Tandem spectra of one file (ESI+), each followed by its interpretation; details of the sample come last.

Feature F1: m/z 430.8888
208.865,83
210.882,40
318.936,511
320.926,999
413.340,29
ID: Reads as inorganic or metal-containing ion. RT = 77.3 min

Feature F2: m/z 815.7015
184.085,999 = C8H12N2O3+•
630.929,40
641.435,45
720.608,47 = C44H83NO4P+ (C3H13NO2 lost)
755.717,54
756.992,61
758.611,55
797.760,359
798.506,62
799.661,35
ID: Tentatively the lipid SM 42:1;O2 (C47H96N2O6P, [M]+). RT = 78.0 min

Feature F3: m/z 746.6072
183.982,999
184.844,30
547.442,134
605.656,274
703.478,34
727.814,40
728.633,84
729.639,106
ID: Tentative composition C42H85NO7P+. This scan alone may not settle the call. Some main peaks are unassigned, so the spectrum may be mixed. RT = 76.9 min

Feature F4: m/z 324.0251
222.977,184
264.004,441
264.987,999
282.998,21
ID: Reads as inorganic or metal-containing ion. This scan alone may not settle the call. RT = 78.1 min

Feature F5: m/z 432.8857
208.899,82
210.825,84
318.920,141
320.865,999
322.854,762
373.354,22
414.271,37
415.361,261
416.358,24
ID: Reads as inorganic or metal-containing ion. RT = 76.8 min

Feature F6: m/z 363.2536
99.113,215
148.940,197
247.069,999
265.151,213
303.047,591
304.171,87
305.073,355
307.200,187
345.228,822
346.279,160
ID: Tentative composition C22H35O4+. This scan alone may not settle the call. Some main peaks are unassigned, so the spectrum may be mixed. RT = 77.5 min

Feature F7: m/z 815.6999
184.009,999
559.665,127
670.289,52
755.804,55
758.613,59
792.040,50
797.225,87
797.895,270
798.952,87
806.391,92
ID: Tentative composition C47H96N2O6P+. RT = 76.9 min

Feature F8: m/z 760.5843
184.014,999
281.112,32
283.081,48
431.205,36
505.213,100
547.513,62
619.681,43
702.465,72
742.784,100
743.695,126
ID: Tentative composition C42H83NO8P+. Likely class: Glycerophospholipids. RT = 76.4 min

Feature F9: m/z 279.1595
95.085,289 = C7H11+
109.101,248 = C8H13+
121.101,186 = C9H13+
123.116,178 = C9H15+
135.117,165 = C10H15+
149.023,999 = C8H5O3+
201.047,230
219.042,228
219.055,243
261.165,191
ID: Ion C16H23O4+, likely [M+H]+ of C16H22O4; structure open. RT = 77.6 min.
Chance of each structure for C16H22O4 [M+H]+: Dibutyl phthalate, CCCCOC(=O)c1ccccc1C(=O)OCCCC: 10%; not listed: 90%

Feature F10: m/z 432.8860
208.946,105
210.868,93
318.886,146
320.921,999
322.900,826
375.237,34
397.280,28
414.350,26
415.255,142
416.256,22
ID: Reads as inorganic or metal-containing ion. This scan alone may not settle the call. RT = 77.9 min

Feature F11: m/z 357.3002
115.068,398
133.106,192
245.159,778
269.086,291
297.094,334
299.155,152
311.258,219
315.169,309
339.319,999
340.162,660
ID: Tentative composition C21H41O4+. Some main peaks are unassigned, so the spectrum may be mixed. RT = 76.8 min

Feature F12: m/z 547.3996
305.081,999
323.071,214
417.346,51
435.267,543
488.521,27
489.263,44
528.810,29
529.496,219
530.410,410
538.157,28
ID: Ion formula C33H55O6+; adduct and structure open. This scan alone may not settle the call. Some main peaks are unassigned, so the spectrum may be mixed. RT = 76.4 min

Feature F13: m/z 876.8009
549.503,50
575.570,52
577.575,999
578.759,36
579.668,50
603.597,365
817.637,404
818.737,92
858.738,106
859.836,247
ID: Tentative composition C55H106NO6+. RT = 76.8 min

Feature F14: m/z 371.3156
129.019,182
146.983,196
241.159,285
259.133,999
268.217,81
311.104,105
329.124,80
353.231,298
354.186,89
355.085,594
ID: Ion formula C22H43O4+; adduct and structure open. This scan alone may not settle the call. Some main peaks are unassigned, so the spectrum may be mixed. RT = 77.8 min

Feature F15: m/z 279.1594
95.086,286 = C7H11+
107.086,146 = C8H11+
109.102,182 = C8H13+
121.101,196 = C9H13+
123.080,152 = C8H11O+
123.117,193 = C9H15+
149.023,999 = C8H5O3+
219.043,134
261.167,153
261.220,221
ID: Ion C16H23O4+, likely [M+H]+ of C16H22O4; structure open. RT = 76.5 min.
Chance of each structure for C16H22O4 [M+H]+: Dibutyl phthalate, CCCCOC(=O)c1ccccc1C(=O)OCCCC: 7%; Octyl hydrogen phthalate, CCCCCCCCOC(=O)c1ccccc1C(=O)O: 3%; not listed: 90%

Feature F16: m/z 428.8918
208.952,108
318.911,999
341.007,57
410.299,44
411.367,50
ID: Ion formula C9H16Cl6O4P+; adduct and structure open. This scan alone may not settle the call. RT = 77.1 min

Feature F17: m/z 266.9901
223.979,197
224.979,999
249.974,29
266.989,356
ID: Reads as inorganic or metal-containing ion. RT = 76.7 min

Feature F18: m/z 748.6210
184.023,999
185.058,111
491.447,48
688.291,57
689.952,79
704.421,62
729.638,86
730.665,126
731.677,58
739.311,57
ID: Tentative composition C42H87NO7P+. RT = 78.4 min

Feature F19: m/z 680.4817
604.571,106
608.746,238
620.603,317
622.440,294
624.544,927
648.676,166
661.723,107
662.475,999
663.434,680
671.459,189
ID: Tentative composition C42H67NO4P+. Another ion of the same compound would help confirm this. RT = 77.2 min

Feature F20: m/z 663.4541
439.203,136 = C26H32O4P+
495.266,999 = C30H40O4P+
551.328,738 = C34H48O4P+
607.391,188 = C38H56O4P+ (C4H8 lost)
ID: [M+H]+ of C42H63O4P, probably Tris(2,4-di-tert-butylphenyl)phosphate, CC(C)(C)c1ccc(OP(=O)(Oc2ccc(C(C)(C)C)cc2C(C)(C)C)Oc2ccc(C(C)(C)C)cc2C(C)(C)C)c(C(C)(C)C)c1. RT = 77.7 min.
Chance of each structure for C42H63O4P [M+H]+: Tris(2,4-di-tert-butylphenyl)phosphate, CC(C)(C)c1ccc(OP(=O)(Oc2ccc(C(C)(C)C)cc2C(C)(C)C)Oc2ccc(C(C)(C)C)cc2C(C)(C)C)c(C(C)(C)C)c1: 80%; tris(3,5-ditert-butylphenyl) phosphate, CC(C)(C)c1cc(OP(=O)(Oc2cc(C(C)(C)C)cc(C(C)(C)C)c2)Oc2cc(C(C)(C)C)cc(C(C)(C)C)c2)cc(C(C)(C)C)c1: 4%; not listed: 16%

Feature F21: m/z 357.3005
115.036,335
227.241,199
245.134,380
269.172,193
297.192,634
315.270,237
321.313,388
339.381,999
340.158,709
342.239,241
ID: Tentative composition C21H41O4+. RT = 77.9 min

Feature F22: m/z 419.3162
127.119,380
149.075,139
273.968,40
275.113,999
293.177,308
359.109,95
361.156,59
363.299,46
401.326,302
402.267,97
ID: Tentative composition C26H43O4+. This scan alone may not settle the call. Some main peaks are unassigned, so the spectrum may be mixed. RT = 77.4 min

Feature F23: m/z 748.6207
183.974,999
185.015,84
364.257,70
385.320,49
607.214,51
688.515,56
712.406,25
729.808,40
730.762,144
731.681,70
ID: Tentative composition C42H87NO7P+. This scan alone may not settle the call. Some main peaks are unassigned, so the spectrum may be mixed. RT = 76.3 min

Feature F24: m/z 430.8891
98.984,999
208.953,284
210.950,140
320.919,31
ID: Reads as inorganic or metal-containing ion. RT = 78.4 min

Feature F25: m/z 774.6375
184.016,999 = C7H7NO3P+
184.971,36
731.465,86
756.709,86
757.766,45
ID: Probably PC O-36:1, C44H88NO7P, as [M+H]+. This scan alone may not settle the call. RT = 78.2 min

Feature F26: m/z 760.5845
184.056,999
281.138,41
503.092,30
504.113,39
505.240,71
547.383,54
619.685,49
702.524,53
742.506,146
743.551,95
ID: Tentative composition C42H83NO8P+. This scan alone may not settle the call. RT = 77.4 min

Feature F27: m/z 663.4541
439.203,128 = C26H32O4P+
495.265,999 = C30H40O4P+
551.328,678 = C34H48O4P+
607.390,190 = C38H56O4P+ (C4H8 lost)
ID: [M+H]+ of C42H63O4P, probably Tris(2,4-di-tert-butylphenyl)phosphate, CC(C)(C)c1ccc(OP(=O)(Oc2ccc(C(C)(C)C)cc2C(C)(C)C)Oc2ccc(C(C)(C)C)cc2C(C)(C)C)c(C(C)(C)C)c1. Likely class: Organic phosphoric acids and derivatives. RT = 76.6 min.
Chance of each structure for C42H63O4P [M+H]+: Tris(2,4-di-tert-butylphenyl)phosphate, CC(C)(C)c1ccc(OP(=O)(Oc2ccc(C(C)(C)C)cc2C(C)(C)C)Oc2ccc(C(C)(C)C)cc2C(C)(C)C)c(C(C)(C)C)c1: 80%; tris(3,5-ditert-butylphenyl) phosphate, CC(C)(C)c1cc(OP(=O)(Oc2cc(C(C)(C)C)cc(C(C)(C)C)c2)Oc2cc(C(C)(C)C)cc(C(C)(C)C)c2)cc(C(C)(C)C)c1: 4%; not listed: 16%

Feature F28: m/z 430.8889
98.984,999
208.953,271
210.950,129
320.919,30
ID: Reads as inorganic or metal-containing ion. RT = 76.3 min

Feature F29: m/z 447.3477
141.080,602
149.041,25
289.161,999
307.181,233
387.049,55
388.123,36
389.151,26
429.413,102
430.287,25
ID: Tentative composition C28H47O4+. This scan alone may not settle the call. Some main peaks are unassigned, so the spectrum may be mixed. RT = 78.1 min

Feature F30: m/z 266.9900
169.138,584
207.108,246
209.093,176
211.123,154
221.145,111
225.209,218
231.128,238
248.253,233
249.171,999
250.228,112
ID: Reads as inorganic or metal-containing ion. This scan alone may not settle the call. RT = 77.7 min

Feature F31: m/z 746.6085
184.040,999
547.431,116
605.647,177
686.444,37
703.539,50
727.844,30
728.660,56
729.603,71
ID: Tentative composition C42H85NO7P+. This scan alone may not settle the call. RT = 78.0 min

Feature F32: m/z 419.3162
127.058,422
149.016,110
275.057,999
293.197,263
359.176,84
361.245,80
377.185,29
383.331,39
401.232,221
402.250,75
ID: Ion formula C26H43O4+; adduct and structure open. This scan alone may not settle the call. Some main peaks are unassigned, so the spectrum may be mixed. RT = 78.4 min

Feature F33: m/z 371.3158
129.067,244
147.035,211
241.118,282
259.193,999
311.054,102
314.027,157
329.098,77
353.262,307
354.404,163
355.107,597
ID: Ion formula C22H43O4+; adduct and structure open. This scan alone may not settle the call. Some main peaks are unassigned, so the spectrum may be mixed. RT = 76.7 min

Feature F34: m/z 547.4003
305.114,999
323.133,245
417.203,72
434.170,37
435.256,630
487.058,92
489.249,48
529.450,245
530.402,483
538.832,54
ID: Ion formula C33H55O6+; adduct and structure open. This scan alone may not settle the call. Some main peaks are unassigned, so the spectrum may be mixed. RT = 77.5 min

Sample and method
Organism: Homo sapiens
Acquired on: LTQ Orbitrap Velos
Study design: Human Calu-3 lung cells were infected with pandemic H1N1 influenza virus (Cal04) or mock-infected, and lipids were profiled over a time course. Five biological replicates per condition and time point were collected.
This injection: method: lipidomics LC-MS/MS, positive mode, C18 column, LTQ Orbitrap Velos; strain: Calu-3; time: 12 h; extract: MPLEx chloroform/methanol, organic phase (lipids); treatment: mock infection; material: cultured lung cells, lipid extract
Project: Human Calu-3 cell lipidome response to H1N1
Tags: omics, lipidomics, H7N9
